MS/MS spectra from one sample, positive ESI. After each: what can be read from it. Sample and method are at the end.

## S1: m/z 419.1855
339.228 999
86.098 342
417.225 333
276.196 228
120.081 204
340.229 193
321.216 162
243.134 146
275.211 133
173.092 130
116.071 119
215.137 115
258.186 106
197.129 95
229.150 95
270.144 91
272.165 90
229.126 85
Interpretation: Small ions: 173.092 C7H13N2O3+, 120.081 C8H10N+, 116.071 C5H10NO2+. Possible markers: 120.081 (phenylalanine immonium). It comes off at 146 s.

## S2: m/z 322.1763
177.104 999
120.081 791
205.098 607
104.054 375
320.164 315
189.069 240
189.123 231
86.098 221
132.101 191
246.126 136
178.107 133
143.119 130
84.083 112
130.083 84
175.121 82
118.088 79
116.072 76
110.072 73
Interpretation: Tentative composition C16H24N3O4+. A better scan would help confirm this. It comes off at 147 s.

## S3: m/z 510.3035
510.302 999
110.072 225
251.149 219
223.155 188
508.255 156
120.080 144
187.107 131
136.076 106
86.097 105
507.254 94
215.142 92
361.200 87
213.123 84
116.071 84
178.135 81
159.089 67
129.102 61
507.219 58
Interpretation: Ion C23H40N7O6+, likely [M+H]+ of C23H39N7O6; structure open. A better scan would help confirm this. It comes off at 147 s.
Fragment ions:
  86.097: C5H12N+
  110.072: C5H8N3+
  116.071: C5H10NO2+
  129.102: C6H13N2O+
  136.076: C8H10NO+
  159.089: C5H11N4O2+
  178.135: C10H16N3+
  187.107: C8H15N2O3+
  213.123: C10H17N2O3+
  251.149: C11H23O6+
  510.302: precursor

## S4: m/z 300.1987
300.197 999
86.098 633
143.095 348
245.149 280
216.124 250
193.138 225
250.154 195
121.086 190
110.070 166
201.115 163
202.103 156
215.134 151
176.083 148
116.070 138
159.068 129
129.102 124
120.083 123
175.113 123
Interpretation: Small ions: 116.070 C5H10NO2+. It comes off at 147 s.

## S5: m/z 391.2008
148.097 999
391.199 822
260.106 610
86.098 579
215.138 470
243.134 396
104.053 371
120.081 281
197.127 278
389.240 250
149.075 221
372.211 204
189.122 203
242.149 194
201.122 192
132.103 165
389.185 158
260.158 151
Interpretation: Ion C16H31N4O5S+, likely [M+H]+ of C16H30N4O5S; structure open. It comes off at 148 s.
Fragment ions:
  104.053: C4H10NS+
  120.081: C8H10N+
  132.103: C6H14NO2+
  148.097: C6H14NO3+
  149.075: C5H13N2OS+
  242.149: C11H20N3O3+ (loss of C5H11NO2S)
  243.134: C11H19N2O4+ (loss of C5H12N2OS)
  260.106: C10H18N3O3S+ (loss of C6H13NO2)
  391.199: precursor
Possible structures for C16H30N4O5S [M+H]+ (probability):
  Met-Gln-Leu, CSCCC(N)C(=O)NC(CCC(N)=O)C(=O)NC(CC(C)C)C(=O)O: 6%
  Met-Gln-Ile, CCC(C)C(NC(=O)C(CCC(N)=O)NC(=O)C(N)CCSC)C(=O)O: 5%
  something else: 89%

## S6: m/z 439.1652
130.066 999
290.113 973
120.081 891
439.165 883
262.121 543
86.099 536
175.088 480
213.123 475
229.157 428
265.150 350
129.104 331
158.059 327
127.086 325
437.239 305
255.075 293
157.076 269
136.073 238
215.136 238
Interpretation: Tentative composition C19H27N4O6S+. A better scan would help confirm this. It comes off at 149 s.
Fragment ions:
  120.081: C8H10N+
  127.086: C6H11N2O+
  130.066: C9H8N+
  157.076: C10H9N2+
  213.123: C10H17N2O3+
  229.157: C14H19N3+•
  255.075: C6H15N4O5S+ (loss of C13H12O)
  265.150: C13H21N4S+ (loss of C6H6O6)
  290.113: C14H16N3O4+ (loss of C5H11NO2S)
  439.165: precursor

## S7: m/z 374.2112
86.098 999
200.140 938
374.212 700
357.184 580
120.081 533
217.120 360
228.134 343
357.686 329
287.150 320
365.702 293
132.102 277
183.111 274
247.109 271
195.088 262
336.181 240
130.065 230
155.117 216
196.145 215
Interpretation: Small ions: 130.065 C9H8N+, 120.081 C8H10N+. Possible markers: 130.065 (indole methylene), 120.081 (phenylalanine immonium). It comes off at 150 s.

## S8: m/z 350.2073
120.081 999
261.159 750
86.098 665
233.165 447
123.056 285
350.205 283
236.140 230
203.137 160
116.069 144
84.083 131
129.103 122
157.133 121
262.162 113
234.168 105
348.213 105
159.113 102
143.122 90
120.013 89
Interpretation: Tentatively Leu-Ala-Phe, CC(C)CC(N)C(=O)NC(C)C(=O)NC(Cc1ccccc1)C(=O)O or a related isomer (C18H27N3O4, [M+H]+). It comes off at 150 s.
Fragment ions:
  120.081: C8H10N+
  123.056: C6H7N2O+
  129.103: C6H13N2O+
  157.133: C8H17N2O+ (loss of C10H11NO3)
  159.113: C7H15N2O2+ (loss of C11H13NO2)
  233.165: C14H21N2O+ (loss of C4H7NO3)
  236.140: C12H18N3O2+ (loss of C6H10O2)
  261.159: C15H21N2O2+ (loss of C3H7NO2)
  350.205: precursor

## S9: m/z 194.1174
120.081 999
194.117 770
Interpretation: Ion C11H16NO2+, likely [M+H]+ of C11H15NO2; structure open. A better scan would help confirm this. It comes off at 151 s.
Fragment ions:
  120.081: C8H10N+ (loss of C3H6O2)
  194.117: precursor

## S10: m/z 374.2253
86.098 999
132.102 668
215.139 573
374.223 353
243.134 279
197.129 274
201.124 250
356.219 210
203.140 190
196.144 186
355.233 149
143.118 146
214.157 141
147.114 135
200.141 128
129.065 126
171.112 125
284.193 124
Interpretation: Small ions: 143.118 C7H15N2O+, 132.102 C6H14NO2+. It comes off at 152 s.

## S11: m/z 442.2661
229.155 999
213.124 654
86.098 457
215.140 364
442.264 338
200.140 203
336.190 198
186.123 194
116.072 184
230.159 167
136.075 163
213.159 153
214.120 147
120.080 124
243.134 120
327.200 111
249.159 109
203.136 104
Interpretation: Composition C20H36N5O6+; not identified further. A better scan would help confirm this. It comes off at 152 s.
Fragment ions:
  116.072: C5H10NO2+
  120.080: C8H10N+
  136.075: C6H8N4+•
  186.123: C8H16N3O2+
  200.140: C9H18N3O2+
  213.124: C10H17N2O3+
  213.159: C11H21N2O2+
  215.140: C10H19N2O3+
  229.155: C11H21N2O3+
  243.134: C11H19N2O4+ (loss of C9H17N3O2)
  249.159: C14H21N2O2+ (loss of C6H15N3O4)
  336.190: C12H26N5O6+ (loss of C8H10)
  442.264: precursor

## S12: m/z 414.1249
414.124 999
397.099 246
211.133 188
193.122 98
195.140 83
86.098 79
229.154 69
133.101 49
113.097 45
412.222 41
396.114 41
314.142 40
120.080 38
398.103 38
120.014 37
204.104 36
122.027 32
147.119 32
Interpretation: Losses from the precursor: NH3 to 397.099, H2O to 396.114. Small ions: 133.101 C10H13+, 120.080 C8H10N+, 113.097 C7H13O+. Possible markers: 120.080 (phenylalanine immonium). It comes off at 153 s.

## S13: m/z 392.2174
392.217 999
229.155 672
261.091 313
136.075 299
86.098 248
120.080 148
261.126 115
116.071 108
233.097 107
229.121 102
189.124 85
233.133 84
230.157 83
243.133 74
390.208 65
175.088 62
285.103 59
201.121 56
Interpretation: Ion C20H30N3O5+, likely [M+H]+ of C20H29N3O5; structure open. It comes off at 153 s.
Fragment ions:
  86.098: C5H12N+
  116.071: C5H10NO2+
  120.080: C8H10N+
  136.075: C8H10NO+
  189.124: C8H17N2O3+
  229.121: C13H15N3O+•
  229.155: C11H21N2O3+ (loss of C9H9NO2)
  233.097: C17H13O+ (loss of C3H17N3O4)
  233.133: C18H17+ (loss of C2H13N3O5)
  261.126: C17H15N3+•
  392.217: precursor
Possible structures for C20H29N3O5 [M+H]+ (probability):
  Tyr-Pro-Ile, CCC(C)C(NC(=O)C1CCCN1C(=O)C(N)Cc1ccc(O)cc1)C(=O)O: 8%
  Tyr-Pro-Leu, CC(C)CC(NC(=O)C1CCCN1C(=O)C(N)Cc1ccc(O)cc1)C(=O)O: 7%
  something else: 85%

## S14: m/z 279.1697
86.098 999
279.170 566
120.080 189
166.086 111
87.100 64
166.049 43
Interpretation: Composition C15H23N2O3+; not identified further. A better scan would help confirm this. It comes off at 154 s.

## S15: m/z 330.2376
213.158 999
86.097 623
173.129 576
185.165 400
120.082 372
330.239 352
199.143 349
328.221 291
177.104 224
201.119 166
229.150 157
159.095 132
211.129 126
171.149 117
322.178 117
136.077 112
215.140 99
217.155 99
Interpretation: Composition C16H32N3O4+; not identified further. A better scan would help confirm this. It comes off at 154 s.

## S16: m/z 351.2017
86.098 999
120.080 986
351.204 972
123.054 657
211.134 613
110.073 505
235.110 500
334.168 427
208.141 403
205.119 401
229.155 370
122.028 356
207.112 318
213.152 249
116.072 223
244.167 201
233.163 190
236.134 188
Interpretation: Tentative composition C17H27N4O4+. A better scan would help confirm this. It comes off at 155 s.

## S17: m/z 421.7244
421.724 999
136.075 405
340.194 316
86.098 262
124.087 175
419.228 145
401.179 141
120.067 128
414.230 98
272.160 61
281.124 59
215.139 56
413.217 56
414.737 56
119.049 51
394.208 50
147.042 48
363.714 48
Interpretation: Small ions: 124.087 C6H10N3+. It comes off at 155 s.

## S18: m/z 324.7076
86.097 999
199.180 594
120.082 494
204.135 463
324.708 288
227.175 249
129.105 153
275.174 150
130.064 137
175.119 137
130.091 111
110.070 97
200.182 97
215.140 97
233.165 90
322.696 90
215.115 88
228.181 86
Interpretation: Small ions: 86.097 C5H12N+. Possible markers: 86.097 (leucine or isoleucine immonium). It comes off at 156 s.

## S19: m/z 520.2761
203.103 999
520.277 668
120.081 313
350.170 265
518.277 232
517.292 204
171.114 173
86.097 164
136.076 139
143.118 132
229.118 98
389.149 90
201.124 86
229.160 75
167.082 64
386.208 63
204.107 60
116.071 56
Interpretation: Small ions: 120.081 C8H10N+, 116.071 C5H10NO2+. Possible markers: 120.081 (phenylalanine immonium). It comes off at 158 s.

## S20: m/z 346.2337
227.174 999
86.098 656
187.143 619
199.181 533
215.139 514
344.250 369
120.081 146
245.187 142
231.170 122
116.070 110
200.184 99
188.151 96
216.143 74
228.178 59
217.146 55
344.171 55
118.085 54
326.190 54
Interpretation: Composition C16H32N3O5+; not identified further. A better scan would help confirm this. It comes off at 158 s.

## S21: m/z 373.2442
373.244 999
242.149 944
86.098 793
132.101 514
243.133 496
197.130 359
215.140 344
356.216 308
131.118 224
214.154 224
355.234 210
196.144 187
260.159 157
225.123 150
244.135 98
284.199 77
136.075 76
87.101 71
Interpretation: Tentatively Gln-Leu-Ile, CCC(C)C(NC(=O)C(CC(C)C)NC(=O)C(N)CCC(N)=O)C(=O)O or a related isomer (C17H32N4O5, [M+H]+). It comes off at 159 s.
Fragment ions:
  131.118: C6H15N2O+
  136.075: C8H10NO+
  196.144: C10H18N3O+ (loss of C7H15NO4)
  197.130: C10H17N2O2+ (loss of C7H16N2O3)
  215.140: C10H19N2O3+ (loss of C7H14N2O2)
  225.123: C11H17N2O3+ (loss of C6H16N2O2)
  242.149: C11H20N3O3+ (loss of C6H13NO2)
  243.133: C11H19N2O4+ (loss of C6H14N2O)
  355.234: C17H31N4O4+ (loss of H2O)
  373.244: precursor

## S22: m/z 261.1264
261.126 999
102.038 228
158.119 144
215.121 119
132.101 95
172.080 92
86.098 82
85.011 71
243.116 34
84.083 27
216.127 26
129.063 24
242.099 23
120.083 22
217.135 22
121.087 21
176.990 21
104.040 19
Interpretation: Ion C11H21N2O3S+, likely [M+H]+ of C11H20N2O3S; structure open. A better scan would help confirm this. It comes off at 160 s.
Fragment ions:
  85.011: C4H5S+ (loss of C7H16N2O3)
  102.038: C4H8NS+ (loss of C7H13NO3)
  120.083: C5H14NS+ (loss of C6H7NO3)
  121.087: C5H13O3+ (loss of C6H8N2S)
  172.080: C8H14NOS+ (loss of C3H7NO2)
  215.121: C10H19N2OS+ (loss of CH2O2)
  243.116: C11H19N2O2S+ (loss of H2O)
  261.126: precursor

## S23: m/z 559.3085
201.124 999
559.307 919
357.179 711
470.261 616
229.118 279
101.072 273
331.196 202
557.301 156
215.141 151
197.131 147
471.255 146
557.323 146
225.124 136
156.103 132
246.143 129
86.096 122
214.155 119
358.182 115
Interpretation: Ion C24H43N6O9+, likely [M+H]+ of C24H42N6O9; structure open. It comes off at 160 s.
Fragment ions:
  86.096: C5H12N+
  101.072: C4H9N2O+
  201.124: C9H17N2O3+
  214.155: C10H20N3O2+
  225.124: C11H17N2O3+
  229.118: C10H17N2O4+
  470.261: C21H36N5O7+ (loss of C3H7NO2)
  471.255: C20H35N6O7+ (loss of C4H8O2)
  559.307: precursor

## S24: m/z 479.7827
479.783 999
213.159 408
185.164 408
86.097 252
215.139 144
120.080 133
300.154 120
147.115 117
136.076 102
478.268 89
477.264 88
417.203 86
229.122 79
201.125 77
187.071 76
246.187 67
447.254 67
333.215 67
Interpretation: Small ions: 136.076 C8H10NO+, 120.080 C8H10N+. Possible markers: 136.076 (tyrosine immonium), 120.080 (phenylalanine immonium). It comes off at 162 s.

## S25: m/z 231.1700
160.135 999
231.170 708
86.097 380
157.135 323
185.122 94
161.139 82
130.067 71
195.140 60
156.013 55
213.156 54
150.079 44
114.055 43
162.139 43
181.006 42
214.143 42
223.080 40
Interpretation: Composition C11H23N2O3+; not identified further. A better scan would help confirm this. It comes off at 163 s.

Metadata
Organism or sample type: Mus musculus
Mass spectrometer: maXis
Run details: method: reverse phase C18, ESI positive, maXis Impact HD; strain: C57Bl/6; material: feces; time: 6 months; extract: ethanol-water (9:1); genotype: wild type; treatment: high-fat diet; health: obese only; antibiotics: none
Study: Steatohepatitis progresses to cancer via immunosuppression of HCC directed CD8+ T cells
